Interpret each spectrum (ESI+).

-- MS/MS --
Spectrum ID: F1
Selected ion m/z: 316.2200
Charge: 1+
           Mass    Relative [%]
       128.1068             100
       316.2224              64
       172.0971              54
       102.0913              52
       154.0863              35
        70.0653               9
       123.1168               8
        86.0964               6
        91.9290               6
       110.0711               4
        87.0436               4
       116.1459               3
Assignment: Fragments with one fitting formula: 102.0913 C5H12NO+, 86.0964 C5H12N+, 70.0653 C4H8N+. Elutes at 2.0 min.

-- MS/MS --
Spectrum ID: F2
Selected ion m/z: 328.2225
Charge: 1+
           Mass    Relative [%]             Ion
        70.0654             100        C4H8N+
       229.1546              90 C11H21N2O3+ (C5H9NO lost)
        72.0811              16       C4H10N+
       197.1278              16 C10H17N2O2+ (C6H13NO2 lost)
       154.0858              14 C8H12NO2+ (C8H18N2O2 lost)
       328.2224              14 C16H30N3O4+ precursor
       183.1496              13 C10H19N2O+ (C6H11NO3 lost)
       169.1336              12 C9H17N2O+ (C7H13NO3 lost)
        86.0967               8       C5H12N+
       230.1585               7
       133.0859               7
       110.0712               7       C5H8N3+
       211.1442               4 C11H19N2O2+ (C5H11NO2 lost)
       172.0968               3
        89.0596               3
       103.0391               2
        84.0445               2
        98.0601               2
Assignment: [M+H]+ of C16H29N3O4; a weak lead is Diprotin B, CC(C)CC(NC(=O)C1CCCN1C(=O)C(N)C(C)C)C(=O)O or something close to it. Confidence 0.52. Elutes at 2.3 min.
Candidates for C16H29N3O4 [M+H]+, with the chance of each: Diprotin B, CC(C)CC(NC(=O)C1CCCN1C(=O)C(N)C(C)C)C(=O)O, p=0.30; CCC(C)C(NC(=O)C1CCCN1C(=O)C(N)C(C)C)C(=O)O, p=0.11; something else, p=0.59

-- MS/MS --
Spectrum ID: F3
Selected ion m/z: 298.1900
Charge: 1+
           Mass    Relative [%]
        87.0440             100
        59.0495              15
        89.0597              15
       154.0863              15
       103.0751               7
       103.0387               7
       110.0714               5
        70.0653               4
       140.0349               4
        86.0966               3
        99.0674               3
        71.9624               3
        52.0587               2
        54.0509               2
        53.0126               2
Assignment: Fragments with one fitting formula: 103.0751 C5H11O2+, 89.0597 C4H9O2+, 87.0440 C4H7O2+, 59.0495 C3H7O+. Often a marker: 89.0597 (polyethylene glycol unit); isomers are possible. Elutes at 2.4 min.

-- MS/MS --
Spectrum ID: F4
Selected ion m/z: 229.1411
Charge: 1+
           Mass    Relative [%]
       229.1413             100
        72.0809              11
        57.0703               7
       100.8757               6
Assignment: Ion formula probably C10H22NaO4+. This ion alone may not settle the call. Elutes at 3.2 min.

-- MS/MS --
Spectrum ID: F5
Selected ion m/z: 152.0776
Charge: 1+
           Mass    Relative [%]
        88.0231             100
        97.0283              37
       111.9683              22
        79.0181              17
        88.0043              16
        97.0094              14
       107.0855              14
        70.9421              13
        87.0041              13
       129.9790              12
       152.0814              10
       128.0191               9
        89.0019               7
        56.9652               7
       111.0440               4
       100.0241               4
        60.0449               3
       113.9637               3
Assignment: Unassigned. Elutes at 4.4 min.

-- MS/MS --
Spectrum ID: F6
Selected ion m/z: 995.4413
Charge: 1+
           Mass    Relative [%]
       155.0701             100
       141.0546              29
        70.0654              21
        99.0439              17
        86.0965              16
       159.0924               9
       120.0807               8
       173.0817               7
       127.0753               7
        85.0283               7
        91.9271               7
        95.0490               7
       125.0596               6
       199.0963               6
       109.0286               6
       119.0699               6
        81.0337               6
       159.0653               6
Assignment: Fragments with one fitting formula: 159.0924 C10H11N2+, 159.0653 C7H11O4+, 155.0701 C8H11O3+, 141.0546 C7H9O3+, 127.0753 C7H11O2+, 125.0596 C7H9O2+, 120.0807 C8H10N+, 119.0699 C5H11O3+, 109.0286 C6H5O2+, 99.0439 C5H7O2+, 95.0490 C6H7O+, 86.0965 C5H12N+, 85.0283 C4H5O2+, 81.0337 C5H5O+, 70.0654 C4H8N+. Often a marker: 86.0965 (leucine or isoleucine immonium), 70.0654 (proline immonium); isomers are possible. Elutes at 5.2 min.

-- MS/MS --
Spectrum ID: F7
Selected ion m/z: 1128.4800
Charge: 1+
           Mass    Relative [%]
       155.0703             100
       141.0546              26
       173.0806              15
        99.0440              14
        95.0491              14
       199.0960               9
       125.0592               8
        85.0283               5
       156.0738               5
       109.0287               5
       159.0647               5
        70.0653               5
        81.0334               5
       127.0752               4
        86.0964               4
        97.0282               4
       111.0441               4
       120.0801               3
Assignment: Fragments with one fitting formula: 155.0703 C8H11O3+, 141.0546 C7H9O3+, 109.0287 C6H5O2+, 99.0440 C5H7O2+, 95.0491 C6H7O+, 85.0283 C4H5O2+. Elutes at 5.5 min.

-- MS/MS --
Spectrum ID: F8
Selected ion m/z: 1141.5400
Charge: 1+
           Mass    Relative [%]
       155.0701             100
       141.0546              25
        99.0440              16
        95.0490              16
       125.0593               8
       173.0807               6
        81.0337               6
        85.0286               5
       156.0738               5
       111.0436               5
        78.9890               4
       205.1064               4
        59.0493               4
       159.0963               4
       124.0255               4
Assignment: Fragments with one fitting formula: 155.0701 C8H11O3+, 141.0546 C7H9O3+, 99.0440 C5H7O2+, 95.0490 C6H7O+, 85.0286 C4H5O2+, 81.0337 C5H5O+. Elutes at 5.9 min.

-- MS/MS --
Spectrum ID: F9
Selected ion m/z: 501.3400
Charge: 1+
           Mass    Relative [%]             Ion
       501.3390             100 C25H50NaO8+ precursor
       443.3339              14 C23H48NaO6+ (C2H2O2 lost)
       321.2559               3
       177.1778               3
       448.8895               3
       136.9051               3
        98.0519               3
        70.0267               3
Assignment: [M+Na]+ of C25H50O8; a weak lead is CCCCCCCCCCCCCOCCOCCOCCOCCOCCOCC(=O)O or something close to it. Likely class: Carboxylic acids and derivatives. This ion alone may not settle the call. Confidence 0.55. Elutes at 7.3 min.

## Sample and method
Sample origin: Homo sapiens
MS platform: Q Exactive
Preparation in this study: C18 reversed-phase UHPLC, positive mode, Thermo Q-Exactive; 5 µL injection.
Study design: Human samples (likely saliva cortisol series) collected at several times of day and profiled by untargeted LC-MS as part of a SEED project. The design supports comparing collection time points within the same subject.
Time: 19:00
Method: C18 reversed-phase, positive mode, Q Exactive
Data set: SEED - - part 1 Jan 2018
Repository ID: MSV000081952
